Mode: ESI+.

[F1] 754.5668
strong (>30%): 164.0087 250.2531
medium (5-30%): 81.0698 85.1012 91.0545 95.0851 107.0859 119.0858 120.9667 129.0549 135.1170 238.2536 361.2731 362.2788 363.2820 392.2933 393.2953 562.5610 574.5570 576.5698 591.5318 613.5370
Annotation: Small ions: 135.1170 C10H15+, 129.0549 C6H9O3+, 119.0858 C9H11+, 95.0851 C7H11+, 91.0545 C7H7+, 85.1012 C6H13+, 81.0698 C6H9+. Commonly read as 91.0545 (benzyl or tropylium), though other structures fit. Eluted at 15.2 min. Collision energy 30.

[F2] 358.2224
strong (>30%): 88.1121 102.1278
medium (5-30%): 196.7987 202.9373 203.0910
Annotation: Best ion formula, uncertain: C18H32NO6+. This scan alone may not settle the call. (p = 0.83) The spectrum may be mixed. Eluted at 15.2 min. Collision energy 30.
Peak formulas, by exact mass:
- 88.1121: C5H14N+
- 102.1278: C6H16N+
- 203.0910: C9H15O5+

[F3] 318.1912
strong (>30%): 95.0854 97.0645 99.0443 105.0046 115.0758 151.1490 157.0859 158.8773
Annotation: Best ion formula, uncertain: C15H28NO6+. This scan alone may not settle the call. (p = 0.89). Eluted at 15.2 min. Collision energy 30.
Peak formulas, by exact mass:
- 95.0854: C7H11+
- 97.0645: C6H9O+
- 99.0443: C5H7O2+
- 115.0758: C6H11O2+
- 157.0859: C8H13O3+

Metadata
Organism: Caenorhabditis elegans
MS platform: Thermo Orbitrap ID-X Tribrid
Material: whole worms (day 1 adults)
Time: day 1 adult
Medium: NGM plates with OP50, 51 mM NaCl
Genotype: osm-8(dr170) mutant
Method: positive mode lipidomics, C18
Run details: sample source: C.Elegans tissue
Data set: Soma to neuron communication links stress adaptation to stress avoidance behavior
